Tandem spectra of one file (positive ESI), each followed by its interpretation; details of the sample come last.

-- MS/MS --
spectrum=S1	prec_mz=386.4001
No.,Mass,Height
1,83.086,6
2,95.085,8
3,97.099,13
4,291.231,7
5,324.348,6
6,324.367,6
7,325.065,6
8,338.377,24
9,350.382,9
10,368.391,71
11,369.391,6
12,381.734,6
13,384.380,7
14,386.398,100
Tentative composition C24H52NO2+. RT 467 s.

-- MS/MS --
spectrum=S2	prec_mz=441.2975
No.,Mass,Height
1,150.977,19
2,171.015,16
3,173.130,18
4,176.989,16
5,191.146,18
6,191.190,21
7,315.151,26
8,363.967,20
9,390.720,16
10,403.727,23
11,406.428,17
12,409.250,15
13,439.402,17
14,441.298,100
Tentative composition C26H42NaO4+. Another ion of the same compound would help confirm this. Some main peaks are unassigned, so the spectrum may be mixed. RT 545 s.

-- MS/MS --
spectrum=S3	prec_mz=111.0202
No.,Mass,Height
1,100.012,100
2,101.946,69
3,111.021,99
Tentative composition C2H8O3P+. A better scan would help confirm this. RT 529 s.

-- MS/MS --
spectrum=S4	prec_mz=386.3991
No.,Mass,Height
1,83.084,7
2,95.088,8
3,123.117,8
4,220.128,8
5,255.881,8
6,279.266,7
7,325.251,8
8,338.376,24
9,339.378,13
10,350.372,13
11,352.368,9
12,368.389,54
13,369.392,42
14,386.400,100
Tentative composition C24H52NO2+. RT 466 s.

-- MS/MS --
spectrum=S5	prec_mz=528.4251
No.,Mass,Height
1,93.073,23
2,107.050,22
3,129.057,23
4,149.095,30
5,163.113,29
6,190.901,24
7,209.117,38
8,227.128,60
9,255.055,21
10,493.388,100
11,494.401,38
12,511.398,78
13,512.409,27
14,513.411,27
Mass differences fit NH3 to 511.398, H2O + NH3 to 493.388. Formula candidates: C30H58NO6+ (score 0.48, explains 43%). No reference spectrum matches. RT 532 s.

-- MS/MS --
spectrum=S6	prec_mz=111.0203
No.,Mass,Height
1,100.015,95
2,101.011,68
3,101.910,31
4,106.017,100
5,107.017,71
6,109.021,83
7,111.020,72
Tentative composition C2H8O3P+. A better scan would help confirm this. Some main peaks are unassigned, so the spectrum may be mixed. RT 563 s.

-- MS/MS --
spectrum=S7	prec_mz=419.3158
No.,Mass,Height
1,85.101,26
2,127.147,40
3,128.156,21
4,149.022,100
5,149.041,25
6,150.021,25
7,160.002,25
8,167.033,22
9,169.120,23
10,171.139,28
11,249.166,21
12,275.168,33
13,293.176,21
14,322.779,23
Ion C26H43O4+, likely [M+H]+ of C26H42O4; structure open. Some main peaks are unassigned, so the spectrum may be mixed. RT 547 s.

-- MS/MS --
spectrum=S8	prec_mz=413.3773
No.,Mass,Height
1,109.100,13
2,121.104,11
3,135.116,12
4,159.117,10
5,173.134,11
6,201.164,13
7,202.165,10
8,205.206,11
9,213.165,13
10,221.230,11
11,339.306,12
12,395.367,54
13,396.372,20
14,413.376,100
Ion formula C29H49O+; adduct and structure open. RT 493 s.

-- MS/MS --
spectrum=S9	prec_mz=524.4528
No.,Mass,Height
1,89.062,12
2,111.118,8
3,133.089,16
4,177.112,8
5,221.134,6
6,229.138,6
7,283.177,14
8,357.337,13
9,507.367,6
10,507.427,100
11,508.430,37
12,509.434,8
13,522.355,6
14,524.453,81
Tentative composition C28H62NO7+. (p = 0.57). RT 497 s.
Possible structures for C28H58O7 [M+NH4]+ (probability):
  CCCCCCCCCCCCCCCCOCCOCCOCCOCCOCCOCCO (0.46)
  other (0.54)
Peak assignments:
  111.118 C8H15+
  507.427 C28H59O7+ (NH3 lost)
  524.453 precursor

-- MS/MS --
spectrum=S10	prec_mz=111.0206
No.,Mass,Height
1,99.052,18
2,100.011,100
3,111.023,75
Tentative composition C2H8O3P+. A better scan would help confirm this. RT 564 s.

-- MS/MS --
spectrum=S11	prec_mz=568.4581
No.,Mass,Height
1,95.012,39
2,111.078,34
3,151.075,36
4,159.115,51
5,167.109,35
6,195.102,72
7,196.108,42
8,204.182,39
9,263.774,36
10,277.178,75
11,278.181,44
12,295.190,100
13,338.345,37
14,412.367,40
Tentative composition C33H62NO6+. Some main peaks are unassigned, so the spectrum may be mixed. RT 544 s.

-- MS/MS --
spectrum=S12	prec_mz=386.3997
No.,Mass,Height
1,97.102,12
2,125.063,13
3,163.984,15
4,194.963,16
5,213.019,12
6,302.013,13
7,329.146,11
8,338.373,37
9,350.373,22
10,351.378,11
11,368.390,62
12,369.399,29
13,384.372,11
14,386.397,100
Ion formula C24H52NO2+; adduct and structure open. RT 469 s.

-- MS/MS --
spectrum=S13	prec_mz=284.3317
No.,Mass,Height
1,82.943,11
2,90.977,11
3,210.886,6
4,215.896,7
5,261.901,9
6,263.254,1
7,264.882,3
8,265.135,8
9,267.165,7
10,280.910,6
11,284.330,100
Tentative composition C19H42N+. RT 562 s.

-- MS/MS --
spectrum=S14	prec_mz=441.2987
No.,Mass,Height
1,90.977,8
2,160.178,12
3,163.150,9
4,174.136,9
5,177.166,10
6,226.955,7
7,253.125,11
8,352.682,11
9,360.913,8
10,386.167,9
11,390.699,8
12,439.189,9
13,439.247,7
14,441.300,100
Tentative composition C26H42NaO4+. Another ion of the same compound would help confirm this. RT 546 s.

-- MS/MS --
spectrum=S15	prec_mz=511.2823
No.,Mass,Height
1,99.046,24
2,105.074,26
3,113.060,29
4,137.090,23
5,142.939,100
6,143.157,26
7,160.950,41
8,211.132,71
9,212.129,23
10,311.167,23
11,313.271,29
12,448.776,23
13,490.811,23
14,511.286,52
By mass alone: 113.060 C6H9O2+. No formula scored well. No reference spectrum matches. RT 552 s.

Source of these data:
Source: Homo sapiens
MS platform: maXis
Clinical group: healthy
Extract: ethanol-water (1:1)
Method: C18 reverse phase, ESI positive, maXis
Material: skin swab
Study: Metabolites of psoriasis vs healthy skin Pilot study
